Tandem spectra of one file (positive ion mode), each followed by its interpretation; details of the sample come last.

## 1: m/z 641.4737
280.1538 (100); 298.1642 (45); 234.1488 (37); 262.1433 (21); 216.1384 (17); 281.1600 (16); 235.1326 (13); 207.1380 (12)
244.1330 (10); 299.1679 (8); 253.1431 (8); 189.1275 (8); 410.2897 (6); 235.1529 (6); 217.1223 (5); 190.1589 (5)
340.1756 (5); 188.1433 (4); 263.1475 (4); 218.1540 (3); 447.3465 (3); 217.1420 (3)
Main product ions: 298.1642 C15H24NO5+, 280.1538 C15H22NO4+, 262.1433 C15H20NO3+, 234.1488 C14H20NO2+. Best ion formula, uncertain: C35H65N2O8+. Estimated probability 0.67. RT = 5.9 min

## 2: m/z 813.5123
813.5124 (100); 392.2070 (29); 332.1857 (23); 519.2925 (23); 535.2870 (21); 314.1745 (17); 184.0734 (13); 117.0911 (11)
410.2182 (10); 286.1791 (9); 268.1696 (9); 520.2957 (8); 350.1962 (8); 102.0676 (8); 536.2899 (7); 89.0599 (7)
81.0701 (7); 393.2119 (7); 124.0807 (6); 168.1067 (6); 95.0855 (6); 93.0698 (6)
Fragments with one fitting formula: 117.0911 C6H13O2+, 95.0855 C7H11+, 93.0698 C7H9+, 89.0599 C4H9O2+, 81.0701 C6H9+. Commonly read as 89.0599 (polyethylene glycol unit), though other structures fit. RT = 5.9 min

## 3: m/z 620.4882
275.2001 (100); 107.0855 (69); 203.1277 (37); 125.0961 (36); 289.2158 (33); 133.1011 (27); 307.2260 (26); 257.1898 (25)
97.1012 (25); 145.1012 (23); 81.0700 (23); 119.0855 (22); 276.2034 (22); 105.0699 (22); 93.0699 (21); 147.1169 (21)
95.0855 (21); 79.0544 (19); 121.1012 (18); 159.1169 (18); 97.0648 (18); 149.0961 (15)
Main product ions: 275.2001 C18H27O2+, 203.1277 C10H19O4+, 125.0961 C8H13O+, 107.0855 C8H11+. Best ion formula, uncertain: C37H66NO6+. Estimated probability 0.56. RT = 5.9 min

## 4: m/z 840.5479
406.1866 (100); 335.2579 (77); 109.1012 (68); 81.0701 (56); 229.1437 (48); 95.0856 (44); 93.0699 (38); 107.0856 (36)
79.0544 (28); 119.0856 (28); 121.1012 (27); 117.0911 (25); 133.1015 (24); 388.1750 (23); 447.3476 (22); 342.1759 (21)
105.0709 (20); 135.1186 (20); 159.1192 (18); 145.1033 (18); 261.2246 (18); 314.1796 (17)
Fragments with one fitting formula: 109.1012 C8H13+, 107.0856 C8H11+, 95.0856 C7H11+, 93.0699 C7H9+, 81.0701 C6H9+. RT = 5.9 min

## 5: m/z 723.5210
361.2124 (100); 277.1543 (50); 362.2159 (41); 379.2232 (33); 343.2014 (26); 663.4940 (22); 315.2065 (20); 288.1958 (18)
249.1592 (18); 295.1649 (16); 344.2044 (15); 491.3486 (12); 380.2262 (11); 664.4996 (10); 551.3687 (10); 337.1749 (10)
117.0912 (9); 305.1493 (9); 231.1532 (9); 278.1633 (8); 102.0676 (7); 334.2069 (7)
C38H76O10P+; most likely C38H75O10P as [M+H]+. No structure assigned. A better scan would help confirm this. Estimated probability 0.76. RT = 5.9 min

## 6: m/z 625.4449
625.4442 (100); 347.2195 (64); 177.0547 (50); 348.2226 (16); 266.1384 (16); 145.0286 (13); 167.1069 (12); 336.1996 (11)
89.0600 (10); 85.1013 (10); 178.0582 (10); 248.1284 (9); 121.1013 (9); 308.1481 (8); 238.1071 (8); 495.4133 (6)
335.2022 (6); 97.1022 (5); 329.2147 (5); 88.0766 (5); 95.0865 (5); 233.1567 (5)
Fragment formulas: 347.2195 C19H32NaO4+, 177.0547 C10H9O3+, 145.0286 C9H5O2+. C37H62NaO6+; most likely C37H62O6 as [M+Na]+. No structure assigned. Estimated probability 0.70. RT = 5.9 min

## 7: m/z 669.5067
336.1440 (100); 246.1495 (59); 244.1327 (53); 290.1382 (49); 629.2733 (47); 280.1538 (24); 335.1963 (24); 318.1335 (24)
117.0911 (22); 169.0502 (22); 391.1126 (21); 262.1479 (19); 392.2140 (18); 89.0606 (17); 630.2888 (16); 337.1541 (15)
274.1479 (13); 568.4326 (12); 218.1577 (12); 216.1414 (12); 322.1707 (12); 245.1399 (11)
Fragments with one fitting formula: 117.0911 C6H13O2+. RT = 5.9 min

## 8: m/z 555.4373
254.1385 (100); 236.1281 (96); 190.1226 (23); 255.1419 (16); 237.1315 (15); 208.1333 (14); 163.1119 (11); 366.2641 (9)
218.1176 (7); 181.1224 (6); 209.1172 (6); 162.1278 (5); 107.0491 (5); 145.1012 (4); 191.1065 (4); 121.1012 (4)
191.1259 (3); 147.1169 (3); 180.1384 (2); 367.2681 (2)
Fragments: 366.2641 C21H36NO4+, 254.1385 C13H20NO4+, 236.1281 C13H18NO3+, 208.1333 C12H18NO2+, 190.1226 C12H16NO+, 163.1119 C11H15O+. Best ion formula, uncertain: C31H59N2O6+. Estimated probability 0.57. RT = 5.9 min

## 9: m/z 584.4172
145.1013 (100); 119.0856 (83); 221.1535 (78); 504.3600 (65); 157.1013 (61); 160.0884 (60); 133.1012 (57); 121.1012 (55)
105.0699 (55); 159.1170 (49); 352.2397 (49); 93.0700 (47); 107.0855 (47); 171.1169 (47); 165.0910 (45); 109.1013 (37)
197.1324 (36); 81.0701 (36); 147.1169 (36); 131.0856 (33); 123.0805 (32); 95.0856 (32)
Best ion formula, uncertain: C32H58NO8+. Another ion of the same compound would help confirm this. Estimated probability 0.62. RT = 5.9 min

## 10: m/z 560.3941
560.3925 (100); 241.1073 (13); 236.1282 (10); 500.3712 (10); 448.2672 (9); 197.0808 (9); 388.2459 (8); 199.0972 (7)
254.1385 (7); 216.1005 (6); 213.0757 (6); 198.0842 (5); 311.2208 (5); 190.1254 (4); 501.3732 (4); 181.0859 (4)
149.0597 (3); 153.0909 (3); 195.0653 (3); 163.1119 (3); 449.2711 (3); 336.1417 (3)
C31H55NNaO6+; most likely C31H55NO6 as [M+Na]+. No structure assigned. A better scan would help confirm this. Estimated probability 0.77. RT = 5.9 min

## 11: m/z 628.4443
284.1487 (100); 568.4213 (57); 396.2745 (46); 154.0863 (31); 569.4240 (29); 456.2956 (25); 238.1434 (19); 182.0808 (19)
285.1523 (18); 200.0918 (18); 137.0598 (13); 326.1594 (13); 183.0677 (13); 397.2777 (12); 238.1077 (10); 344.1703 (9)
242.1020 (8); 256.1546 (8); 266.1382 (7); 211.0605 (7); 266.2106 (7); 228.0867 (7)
Best ion formula, uncertain: C34H62NO9+. A better scan would help confirm this. Estimated probability 0.79. RT = 5.9 min

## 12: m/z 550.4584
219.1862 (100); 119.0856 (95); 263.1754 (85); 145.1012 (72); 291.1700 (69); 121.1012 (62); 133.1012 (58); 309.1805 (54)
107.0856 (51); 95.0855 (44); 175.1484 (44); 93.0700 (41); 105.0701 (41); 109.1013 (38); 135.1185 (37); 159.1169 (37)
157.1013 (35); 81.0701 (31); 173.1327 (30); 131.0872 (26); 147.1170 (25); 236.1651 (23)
Candidate ion formulas, none certain: C32H60N3O4+ 0.31. Fragments with one fitting formula: 145.1012 C11H13+, 133.1012 C10H13+, 121.1012 C9H13+, 119.0856 C9H11+, 107.0856 C8H11+. RT = 5.9 min

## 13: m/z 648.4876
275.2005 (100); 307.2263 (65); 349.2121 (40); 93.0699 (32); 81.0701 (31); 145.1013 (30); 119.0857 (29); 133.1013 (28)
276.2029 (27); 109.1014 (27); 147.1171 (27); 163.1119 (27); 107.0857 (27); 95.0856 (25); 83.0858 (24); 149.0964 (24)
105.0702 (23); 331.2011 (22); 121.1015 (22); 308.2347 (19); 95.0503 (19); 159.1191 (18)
Fragments with one fitting formula: 145.1013 C11H13+, 133.1013 C10H13+, 119.0857 C9H11+, 93.0699 C7H9+, 81.0701 C6H9+. RT = 5.9 min

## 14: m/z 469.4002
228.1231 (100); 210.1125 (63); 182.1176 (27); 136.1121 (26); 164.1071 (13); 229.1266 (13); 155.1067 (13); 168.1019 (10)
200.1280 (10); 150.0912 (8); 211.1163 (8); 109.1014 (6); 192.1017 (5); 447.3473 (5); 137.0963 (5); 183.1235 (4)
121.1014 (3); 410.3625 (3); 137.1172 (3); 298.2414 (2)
Candidate ion formulas, none certain: C27H53N2O4+ 0.58. Top candidate: [M+H]+ of C27H52N2O4. Assuming C27H53N2O4+: fragments: 228.1231 C11H18NO4+, 210.1125 C11H16NO3+, 182.1176 C10H16NO2+, 136.1121 C9H14N+. RT = 6.0 min

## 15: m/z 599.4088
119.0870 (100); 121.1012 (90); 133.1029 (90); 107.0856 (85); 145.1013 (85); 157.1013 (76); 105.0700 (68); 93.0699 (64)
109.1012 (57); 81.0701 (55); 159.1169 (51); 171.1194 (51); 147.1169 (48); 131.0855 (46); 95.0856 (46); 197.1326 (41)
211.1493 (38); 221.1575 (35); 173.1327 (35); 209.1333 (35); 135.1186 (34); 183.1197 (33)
Main product ions: 157.1013 C12H13+, 145.1013 C11H13+, 121.1012 C9H13+, 107.0856 C8H11+. Ion formula C40H55O4+; adduct and structure open. Likely class: Prenol lipids. Estimated probability 0.94. RT = 6.0 min

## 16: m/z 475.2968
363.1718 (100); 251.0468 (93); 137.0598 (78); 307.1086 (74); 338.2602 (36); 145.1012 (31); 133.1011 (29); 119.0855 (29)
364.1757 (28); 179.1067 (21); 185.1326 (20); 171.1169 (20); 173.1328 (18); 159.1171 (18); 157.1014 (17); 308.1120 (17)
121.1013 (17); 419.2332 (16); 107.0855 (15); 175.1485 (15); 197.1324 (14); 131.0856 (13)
Fragment formulas: 363.1718 C20H28O4P+, 307.1086 C16H20O4P+, 251.0468 C12H12O4P+, 145.1012 C11H13+. Best ion formula, uncertain: C28H44O4P+. Estimated probability 0.58. RT = 6.0 min.
Candidates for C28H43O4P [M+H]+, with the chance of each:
  CC(C)(C)CC(C)(C)c1ccc(OP(=O)(O)Oc2ccc(C(C)(C)CC(C)(C)C)cc2)cc1 38%
  bis(2,4-ditert-butylphenyl) hydrogen phosphate, CC(C)(C)c1ccc(OP(=O)(O)Oc2ccc(C(C)(C)C)cc2C(C)(C)C)c(C(C)(C)C)c1 7%
  other 55%

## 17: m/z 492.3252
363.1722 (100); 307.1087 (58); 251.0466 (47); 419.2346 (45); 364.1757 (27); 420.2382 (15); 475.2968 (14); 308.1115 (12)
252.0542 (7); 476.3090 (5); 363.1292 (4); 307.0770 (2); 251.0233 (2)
Fragment formulas: 475.2968 C28H44O4P+, 419.2346 C24H36O4P+, 363.1722 C20H28O4P+, 307.1087 C16H20O4P+, 251.0466 C12H12O4P+. Tentatively bis(2,4-ditert-butylphenyl) hydrogen phosphate, CC(C)(C)c1ccc(OP(=O)(O)Oc2ccc(C(C)(C)C)cc2C(C)(C)C)c(C(C)(C)C)c1 (C28H43O4P, [M+NH4]+). Likely class: Organic phosphoric acids and derivatives. Estimated probability 0.64. RT = 6.0 min.
Candidates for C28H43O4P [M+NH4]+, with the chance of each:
  bis(2,4-ditert-butylphenyl) hydrogen phosphate, CC(C)(C)c1ccc(OP(=O)(O)Oc2ccc(C(C)(C)C)cc2C(C)(C)C)c(C(C)(C)C)c1 64%
  bis(2,6-ditert-butylphenyl) hydrogen phosphate, CC(C)(C)c1cccc(C(C)(C)C)c1OP(=O)(O)Oc1c(C(C)(C)C)cccc1C(C)(C)C 4%
  bis(3,5-ditert-butylphenyl) hydrogen phosphate, CC(C)(C)c1cc(OP(=O)(O)Oc2cc(C(C)(C)C)cc(C(C)(C)C)c2)cc(C(C)(C)C)c1 3%
  other 29%

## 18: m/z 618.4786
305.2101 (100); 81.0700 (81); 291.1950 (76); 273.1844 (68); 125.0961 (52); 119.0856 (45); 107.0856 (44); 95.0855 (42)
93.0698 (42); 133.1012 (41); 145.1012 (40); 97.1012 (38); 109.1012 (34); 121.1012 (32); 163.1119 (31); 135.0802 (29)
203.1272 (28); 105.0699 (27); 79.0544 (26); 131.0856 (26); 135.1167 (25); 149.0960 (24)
Candidate ion formulas, none certain: C34H68NO6S+ 0.19. Fragments with one fitting formula: 119.0856 C9H11+, 107.0856 C8H11+, 95.0855 C7H11+, 93.0698 C7H9+, 81.0700 C6H9+. RT = 6.0 min

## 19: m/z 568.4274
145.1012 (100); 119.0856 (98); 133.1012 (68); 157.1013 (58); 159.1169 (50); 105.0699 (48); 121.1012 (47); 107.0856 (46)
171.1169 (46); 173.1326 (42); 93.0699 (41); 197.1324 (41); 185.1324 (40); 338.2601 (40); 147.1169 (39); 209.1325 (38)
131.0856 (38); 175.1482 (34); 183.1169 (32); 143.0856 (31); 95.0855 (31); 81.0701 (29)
Candidate ion formulas, none certain: C36H59NO2P+ 0.11. Fragments with one fitting formula: 159.1169 C12H15+, 157.1013 C12H13+, 145.1012 C11H13+, 133.1012 C10H13+, 119.0856 C9H11+. RT = 6.0 min

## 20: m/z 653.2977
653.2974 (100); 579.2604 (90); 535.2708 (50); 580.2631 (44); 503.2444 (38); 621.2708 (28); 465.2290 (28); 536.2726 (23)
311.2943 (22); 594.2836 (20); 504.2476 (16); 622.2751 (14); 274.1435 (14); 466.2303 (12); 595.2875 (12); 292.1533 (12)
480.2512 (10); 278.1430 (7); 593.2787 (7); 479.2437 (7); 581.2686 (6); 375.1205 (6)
Best ion formula, uncertain: C37H41N4O7+. Estimated probability 0.73. RT = 6.0 min.
Candidates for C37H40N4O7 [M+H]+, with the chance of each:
  C=Cc1c2[nH]c(c1C)C=C1N=C(C(=C(O)C(=O)OC)C3=NC(=CC4=NC(=C2)C(C)=C4CC)C(C)=C3C(=O)OC)C(CCC(=O)OC)C1C 19%
  C=CC1=C(C)C2=NC1=CC1=NC(=C(CC)C1=CO)C=C1N=C(C(CC(=O)OC)=C3NC(=C2)C(C)C3CCC(=O)OC)C(C(=O)OC)=C1C 4%
  C=Cc1c(C)c2cc3nc(c4c5nc(cc6[nH]c(cc1[nH]2)c(C)c6CC)C(C)=C5C(=O)OC4(OC)C(=O)OC)C(CCC(=O)OC)C3C 4%
  other 73%

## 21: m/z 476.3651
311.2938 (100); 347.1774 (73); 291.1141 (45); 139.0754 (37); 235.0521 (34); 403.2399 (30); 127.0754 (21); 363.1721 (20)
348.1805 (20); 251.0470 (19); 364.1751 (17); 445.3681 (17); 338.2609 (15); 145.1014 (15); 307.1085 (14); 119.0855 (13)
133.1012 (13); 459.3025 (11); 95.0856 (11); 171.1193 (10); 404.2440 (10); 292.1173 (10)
Fragments with one fitting formula: 145.1014 C11H13+, 133.1012 C10H13+, 127.0754 C7H11O2+, 119.0855 C9H11+, 95.0856 C7H11+. RT = 6.0 min

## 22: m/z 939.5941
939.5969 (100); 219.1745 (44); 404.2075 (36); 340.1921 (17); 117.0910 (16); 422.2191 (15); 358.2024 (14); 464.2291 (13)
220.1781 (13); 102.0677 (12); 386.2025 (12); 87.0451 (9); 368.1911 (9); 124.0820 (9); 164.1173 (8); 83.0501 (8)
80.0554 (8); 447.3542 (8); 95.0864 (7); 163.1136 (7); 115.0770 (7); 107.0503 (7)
Best ion formula, uncertain: C56H84NaO10+. A better scan would help confirm this. RT = 6.0 min

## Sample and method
Source: Zea mays
Mass spectrometer: Q-Exactive
Preparation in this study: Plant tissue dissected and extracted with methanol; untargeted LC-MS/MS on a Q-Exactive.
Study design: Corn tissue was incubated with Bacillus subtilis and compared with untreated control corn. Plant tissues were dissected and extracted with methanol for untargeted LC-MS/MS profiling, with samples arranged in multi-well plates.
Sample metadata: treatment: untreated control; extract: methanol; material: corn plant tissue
Title: Corn-Bacillus Interaction V
Tags: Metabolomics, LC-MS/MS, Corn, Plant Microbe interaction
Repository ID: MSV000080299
